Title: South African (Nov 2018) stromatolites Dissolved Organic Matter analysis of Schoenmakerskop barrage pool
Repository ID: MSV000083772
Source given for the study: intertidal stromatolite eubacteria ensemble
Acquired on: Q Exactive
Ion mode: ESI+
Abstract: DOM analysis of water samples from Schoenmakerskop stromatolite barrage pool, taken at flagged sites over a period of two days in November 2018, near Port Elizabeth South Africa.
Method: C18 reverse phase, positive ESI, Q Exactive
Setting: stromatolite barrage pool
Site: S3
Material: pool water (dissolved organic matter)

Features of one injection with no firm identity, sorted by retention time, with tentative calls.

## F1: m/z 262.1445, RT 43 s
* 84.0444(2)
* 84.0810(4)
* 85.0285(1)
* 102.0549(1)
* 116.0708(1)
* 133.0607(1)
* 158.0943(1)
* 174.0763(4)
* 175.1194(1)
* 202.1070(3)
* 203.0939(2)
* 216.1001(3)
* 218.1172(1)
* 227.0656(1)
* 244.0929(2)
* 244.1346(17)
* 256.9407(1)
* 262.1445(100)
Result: Mass differences fit H2O to 244.1346. Low-mass fragments fit 116.0708 C5H10NO2+, 102.0549 C4H8NO2+, 85.0285 C4H5O2+, 84.0810 C5H10N+, 84.0444 C4H6NO+. Often a marker: 84.0810 (lysine or pipecolate immonium); isomers are possible. No formula scored well. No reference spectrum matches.

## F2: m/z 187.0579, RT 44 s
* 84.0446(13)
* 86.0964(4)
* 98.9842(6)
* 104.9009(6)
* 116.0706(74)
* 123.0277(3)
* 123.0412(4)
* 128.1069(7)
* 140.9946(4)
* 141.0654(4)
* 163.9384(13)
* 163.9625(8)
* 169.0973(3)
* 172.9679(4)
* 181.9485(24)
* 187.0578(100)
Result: Tentative composition C6H12NaO5+. A better scan would help confirm this.

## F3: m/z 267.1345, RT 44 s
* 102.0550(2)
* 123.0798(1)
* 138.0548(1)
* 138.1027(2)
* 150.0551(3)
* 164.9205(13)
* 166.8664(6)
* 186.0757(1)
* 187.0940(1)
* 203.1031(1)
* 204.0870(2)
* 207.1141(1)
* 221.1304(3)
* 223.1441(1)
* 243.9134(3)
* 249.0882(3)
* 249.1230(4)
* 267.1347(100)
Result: Mass differences fit H2O to 249.1230, CO2 to 223.1441. Low-mass fragments fit 138.1027 C7H12N3+, 138.0548 C7H8NO2+, 102.0550 C4H8NO2+. No formula scored well. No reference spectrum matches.

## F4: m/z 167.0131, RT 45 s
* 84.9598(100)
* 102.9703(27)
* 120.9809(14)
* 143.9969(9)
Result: Reads as inorganic or metal-containing ion. Confidence 0.80.

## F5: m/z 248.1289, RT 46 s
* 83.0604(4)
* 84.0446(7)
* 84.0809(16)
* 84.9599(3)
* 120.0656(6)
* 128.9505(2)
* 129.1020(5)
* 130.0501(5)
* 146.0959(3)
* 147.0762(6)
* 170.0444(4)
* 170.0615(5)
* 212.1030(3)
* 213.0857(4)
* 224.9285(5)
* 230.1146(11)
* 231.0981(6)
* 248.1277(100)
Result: Low-mass fragments fit 146.0959 C10H12N+, 130.0501 C5H8NO3+, 129.1020 C6H13N2O+, 84.0809 C5H10N+, 84.0446 C4H6NO+, 83.0604 C4H7N2+. Often a marker: 84.0809 (lysine or pipecolate immonium), 84.0446 (glutamate or glutamine fragment); isomers are possible. No formula scored well. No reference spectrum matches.

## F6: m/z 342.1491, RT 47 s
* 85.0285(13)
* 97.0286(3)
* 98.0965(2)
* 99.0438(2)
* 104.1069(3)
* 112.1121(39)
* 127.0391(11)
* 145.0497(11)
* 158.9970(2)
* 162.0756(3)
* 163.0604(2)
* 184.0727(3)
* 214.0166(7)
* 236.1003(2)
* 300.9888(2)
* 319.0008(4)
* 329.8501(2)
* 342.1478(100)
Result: Low-mass fragments fit 163.0604 C6H11O5+, 145.0497 C6H9O4+, 127.0391 C6H7O3+, 112.1121 C7H14N+, 104.1069 C5H14NO+, 97.0286 C5H5O2+, 85.0285 C4H5O2+. No formula scored well. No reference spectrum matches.

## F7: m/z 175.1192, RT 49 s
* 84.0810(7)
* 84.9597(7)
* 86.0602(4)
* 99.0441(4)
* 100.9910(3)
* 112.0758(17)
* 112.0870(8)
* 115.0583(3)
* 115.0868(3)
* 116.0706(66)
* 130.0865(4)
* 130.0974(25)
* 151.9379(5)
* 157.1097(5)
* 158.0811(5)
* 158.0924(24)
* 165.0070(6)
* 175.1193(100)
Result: Likely Arginine, NC(N)=NCCCC(N)C(=O)O (C6H14N4O2, [M+H]+). Confidence 0.74.
Peak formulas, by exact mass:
84.0810 C5H10N+ (loss of CH5N3O2)
86.0602 C4H8NO+ (loss of C2H7N3O)
112.0870 C5H10N3+ (loss of CH5NO2)
115.0868 C5H11N2O+ (loss of CH4N2O)
116.0706 C5H10NO2+ (piece *CCCC(N)C(=O)O)
130.0974 C5H12N3O+ (loss of CH3NO)
158.0924 C6H12N3O2+ (loss of NH3)
175.1193 C6H15N4O2+ (precursor)
Structure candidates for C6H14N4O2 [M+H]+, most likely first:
74% Arginine, NC(N)=NCCCC(N)C(=O)O
26% something else

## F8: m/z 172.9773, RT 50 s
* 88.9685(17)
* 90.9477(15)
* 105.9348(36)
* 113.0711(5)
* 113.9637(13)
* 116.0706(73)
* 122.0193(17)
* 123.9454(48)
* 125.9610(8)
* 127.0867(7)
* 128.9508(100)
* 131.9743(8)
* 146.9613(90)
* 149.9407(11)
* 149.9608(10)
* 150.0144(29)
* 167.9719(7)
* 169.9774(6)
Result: Reads as inorganic or metal-containing ion. Confidence 0.80.

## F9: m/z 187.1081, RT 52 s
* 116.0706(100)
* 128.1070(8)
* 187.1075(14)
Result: [M+H]+ of C8H14N2O3; a weak lead is Alanyl-proline, CC(N)C(=O)N1CCCC1C(=O)O or something close to it. Confidence 0.60.
Peak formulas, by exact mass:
116.0706 C5H10NO2+ (loss of C3H5NO)
128.1070 C7H14NO+ (loss of CHNO2)
187.1075 C8H15N2O3+ (precursor)
Structure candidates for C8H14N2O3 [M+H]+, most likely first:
60% Alanyl-proline, CC(N)C(=O)N1CCCC1C(=O)O
9% 1-[2-(methylamino)acetyl]pyrrolidine-2-carboxylic acid, CNCC(=O)N1CCCC1C(=O)O
31% something else

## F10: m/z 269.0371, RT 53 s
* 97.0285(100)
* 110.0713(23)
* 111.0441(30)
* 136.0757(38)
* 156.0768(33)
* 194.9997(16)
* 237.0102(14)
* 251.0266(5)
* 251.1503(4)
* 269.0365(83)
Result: Mass differences fit CH4O to 237.0102. No formula scored well. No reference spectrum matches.

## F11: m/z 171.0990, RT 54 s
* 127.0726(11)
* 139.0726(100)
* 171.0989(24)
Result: Likely 2-N-(methoxymethyl)-1,3,5-triazine-2,4,6-triamine, COCNc1nc(N)nc(N)n1 (C5H10N6O, [M+H]+). Confidence 0.72.
Structure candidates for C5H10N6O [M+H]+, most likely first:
72% 2-N-(methoxymethyl)-1,3,5-triazine-2,4,6-triamine, COCNc1nc(N)nc(N)n1
28% something else

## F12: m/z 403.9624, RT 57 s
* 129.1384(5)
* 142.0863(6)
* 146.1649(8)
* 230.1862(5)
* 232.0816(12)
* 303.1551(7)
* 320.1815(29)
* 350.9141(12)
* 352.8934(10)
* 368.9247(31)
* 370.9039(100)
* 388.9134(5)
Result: Reads as inorganic or metal-containing ion. A better scan would help confirm this. Confidence 0.78.

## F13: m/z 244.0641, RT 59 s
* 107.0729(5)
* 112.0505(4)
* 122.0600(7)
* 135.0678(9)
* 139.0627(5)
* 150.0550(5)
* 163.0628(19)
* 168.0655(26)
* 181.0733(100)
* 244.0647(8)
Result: Formula candidates: C10H14NO4S+, score 0.71. If right, neutral C10H13NO4S, [M+H]+. Under C10H14NO4S+: fragment formulas: 168.0655 C8H10NO3+, 150.0550 C8H8NO2+, 122.0600 C7H8NO+. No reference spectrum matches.

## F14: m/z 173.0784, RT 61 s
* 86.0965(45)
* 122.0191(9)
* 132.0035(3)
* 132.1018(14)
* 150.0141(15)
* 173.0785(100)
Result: No formula scored well. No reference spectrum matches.

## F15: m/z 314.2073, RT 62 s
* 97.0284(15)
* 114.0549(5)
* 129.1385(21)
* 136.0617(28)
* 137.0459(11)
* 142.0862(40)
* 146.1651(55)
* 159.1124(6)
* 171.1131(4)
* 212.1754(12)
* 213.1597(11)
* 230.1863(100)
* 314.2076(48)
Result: Low-mass fragments fit 159.1124 C7H15N2O2+, 146.1651 C7H20N3+, 142.0862 C7H12NO2+, 136.0617 C5H6N5+, 129.1385 C7H17N2+, 97.0284 C5H5O2+. Often a marker: 136.0617 (protonated adenine); isomers are possible. Formula candidates: C15H28N3O4+, score 0.41. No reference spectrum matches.

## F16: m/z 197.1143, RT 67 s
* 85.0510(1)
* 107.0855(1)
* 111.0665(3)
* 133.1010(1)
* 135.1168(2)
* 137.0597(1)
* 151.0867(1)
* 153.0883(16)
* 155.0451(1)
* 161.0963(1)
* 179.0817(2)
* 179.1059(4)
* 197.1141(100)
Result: Likely formula C7H12N6O ([M+H]+, ion C7H13N6O+). Confidence 0.85.
Peak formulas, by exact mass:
111.0665 C4H7N4+ (loss of C3H6N2O)
197.1141 C7H13N6O+ (precursor)
Structure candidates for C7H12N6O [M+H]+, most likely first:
13% 6-morpholin-4-yl-1,3,5-triazine-2,4-diamine, Nc1nc(N)nc(N2CCOCC2)n1
87% something else

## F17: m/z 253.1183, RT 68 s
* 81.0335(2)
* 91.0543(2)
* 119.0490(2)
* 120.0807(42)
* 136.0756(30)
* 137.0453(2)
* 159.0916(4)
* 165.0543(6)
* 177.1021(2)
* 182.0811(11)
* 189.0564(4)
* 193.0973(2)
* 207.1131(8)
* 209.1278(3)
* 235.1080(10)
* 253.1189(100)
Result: [M+H]+ of C12H16N2O4; a weak lead is H-Phe-Ser-OH, NC(Cc1ccccc1)C(=O)NC(CO)C(=O)O or something close to it. Confidence 0.56.
Peak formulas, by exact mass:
81.0335 C5H5O+
91.0543 C7H7+
119.0490 C8H7O+
120.0807 C8H10N+
136.0756 C8H10NO+
159.0916 C10H11N2+ (loss of C2H6O4)
165.0543 C9H9O3+ (loss of C3H8N2O)
177.1021 C10H13N2O+ (loss of C2H4O3)
182.0811 C9H12NO3+ (loss of C3H5NO)
193.0973 C10H13N2O2+ (loss of C2H4O2)
207.1131 C11H15N2O2+ (loss of CH2O2)
209.1278 C11H17N2O2+ (loss of CO2)
235.1080 C12H15N2O3+ (loss of H2O)
253.1189 C12H17N2O4+ (precursor)
Structure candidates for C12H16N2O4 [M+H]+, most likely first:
56% H-Phe-Ser-OH, NC(Cc1ccccc1)C(=O)NC(CO)C(=O)O
44% something else

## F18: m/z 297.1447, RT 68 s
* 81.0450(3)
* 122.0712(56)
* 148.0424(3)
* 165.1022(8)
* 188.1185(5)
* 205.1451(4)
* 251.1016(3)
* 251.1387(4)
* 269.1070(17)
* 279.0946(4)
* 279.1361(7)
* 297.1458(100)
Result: Tentative composition C15H17N6O+. Confidence 0.74.
Peak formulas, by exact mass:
81.0450 C4H5N2+
122.0712 C6H8N3+
165.1022 C9H13N2O+
188.1185 C11H14N3+
279.1361 C15H15N6+ (loss of H2O)
297.1458 C15H17N6O+ (precursor)

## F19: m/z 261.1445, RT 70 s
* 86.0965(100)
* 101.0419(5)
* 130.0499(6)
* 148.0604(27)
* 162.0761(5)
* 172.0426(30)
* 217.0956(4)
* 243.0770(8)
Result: [M+H]+ of C11H20N2O5; probably Leu-Glu, CC(C)CC(N)C(=O)NC(CCC(=O)O)C(=O)O or a near isomer. Confidence 0.81.
Peak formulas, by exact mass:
86.0965 C5H12N+
130.0499 C5H8NO3+
148.0604 C5H10NO4+
162.0761 C6H12NO4+ (loss of C5H9NO)
Structure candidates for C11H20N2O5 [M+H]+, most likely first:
81% Leu-Glu, CC(C)CC(N)C(=O)NC(CCC(=O)O)C(=O)O
19% something else

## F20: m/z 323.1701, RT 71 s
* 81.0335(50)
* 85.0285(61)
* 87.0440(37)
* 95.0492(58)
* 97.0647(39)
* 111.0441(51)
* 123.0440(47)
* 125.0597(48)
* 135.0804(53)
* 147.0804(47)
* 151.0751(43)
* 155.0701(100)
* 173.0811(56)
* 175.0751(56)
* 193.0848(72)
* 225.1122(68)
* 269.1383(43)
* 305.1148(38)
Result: Mass differences fit 3 H2O to 269.1383. Low-mass fragments fit 173.0811 C8H13O4+, 123.0440 C7H7O2+, 111.0441 C6H7O2+, 97.0647 C6H9O+, 95.0492 C6H7O+, 87.0440 C4H7O2+, 85.0285 C4H5O2+, 81.0335 C5H5O+. No formula scored well. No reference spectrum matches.

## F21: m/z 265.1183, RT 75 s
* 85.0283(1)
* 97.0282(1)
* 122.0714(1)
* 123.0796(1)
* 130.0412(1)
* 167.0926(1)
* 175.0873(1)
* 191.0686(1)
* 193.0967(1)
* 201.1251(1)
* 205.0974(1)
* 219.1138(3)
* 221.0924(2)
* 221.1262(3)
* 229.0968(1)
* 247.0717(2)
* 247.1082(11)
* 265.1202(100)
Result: Mass differences fit H2O to 247.1082, 2 H2O to 229.0968, CH2O2 to 219.1138, C2H4O2 to 205.0974. Low-mass fragments fit 122.0714 C6H8N3+, 97.0282 C5H5O2+, 85.0283 C4H5O2+. No formula scored well. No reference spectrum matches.

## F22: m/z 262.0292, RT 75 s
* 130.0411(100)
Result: Tentatively Emtricitabine carboxylic acid, Nc1nc(=O)n(C2CSC(C(=O)O)O2)cc1F (C8H8FN3O4S, [M+H]+). Confidence 0.60.
Peak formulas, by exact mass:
130.0411 C4H5FN3O+
Structure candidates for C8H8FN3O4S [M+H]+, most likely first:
60% Emtricitabine carboxylic acid, Nc1nc(=O)n(C2CSC(C(=O)O)O2)cc1F
40% something else

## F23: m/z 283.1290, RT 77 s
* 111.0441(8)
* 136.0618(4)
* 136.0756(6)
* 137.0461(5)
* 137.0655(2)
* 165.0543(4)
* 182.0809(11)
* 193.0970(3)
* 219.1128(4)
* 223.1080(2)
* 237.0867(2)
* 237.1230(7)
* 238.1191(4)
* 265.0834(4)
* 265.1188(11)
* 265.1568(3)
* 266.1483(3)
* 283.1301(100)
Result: [M+H]+ of C13H18N2O5; a weak lead is Thr-Tyr, CC(O)C(N)C(=O)NC(Cc1ccc(O)cc1)C(=O)O or something close to it. Class: Carboxylic acids and derivatives. Confidence 0.51.
Peak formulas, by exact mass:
111.0441 C6H7O2+
136.0756 C8H10NO+
165.0543 C9H9O3+
182.0809 C9H12NO3+
193.0970 C10H13N2O2+ (loss of C3H6O3)
219.1128 C12H15N2O2+ (loss of CH2O2 + H2O)
223.1080 C11H15N2O3+ (loss of C2H4O2)
237.0867 C11H13N2O4+ (loss of C2H6O)
237.1230 C12H17N2O3+ (loss of CH2O2)
265.1188 C13H17N2O4+ (loss of H2O)
283.1301 C13H19N2O5+ (precursor)
Structure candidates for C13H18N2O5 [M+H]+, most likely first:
41% Thr-Tyr, CC(O)C(N)C(=O)NC(Cc1ccc(O)cc1)C(=O)O
59% something else

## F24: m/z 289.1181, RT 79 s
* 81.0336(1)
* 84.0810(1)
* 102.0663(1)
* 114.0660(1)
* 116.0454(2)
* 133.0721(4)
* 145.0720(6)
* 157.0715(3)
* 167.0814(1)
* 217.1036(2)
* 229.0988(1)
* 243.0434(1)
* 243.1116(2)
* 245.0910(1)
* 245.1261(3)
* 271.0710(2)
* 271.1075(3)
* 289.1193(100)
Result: Composition C15H17N2O4+; not identified further.

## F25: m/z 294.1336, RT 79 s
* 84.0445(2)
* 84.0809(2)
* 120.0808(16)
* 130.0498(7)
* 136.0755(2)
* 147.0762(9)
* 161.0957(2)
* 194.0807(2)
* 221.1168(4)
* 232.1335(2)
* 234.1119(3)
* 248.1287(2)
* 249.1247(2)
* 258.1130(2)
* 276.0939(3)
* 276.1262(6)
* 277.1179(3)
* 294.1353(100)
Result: Mass differences fit 2 H2O to 258.1130, CH2O2 to 248.1287, C2H4O2 to 234.1119. Low-mass fragments fit 161.0957 C11H13O+, 147.0762 C5H11N2O3+, 136.0755 C8H10NO+, 130.0498 C5H8NO3+, 120.0808 C8H10N+, 84.0809 C5H10N+, 84.0445 C4H6NO+. Often a marker: 120.0808 (phenylalanine immonium); isomers are possible. No formula scored well. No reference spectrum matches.
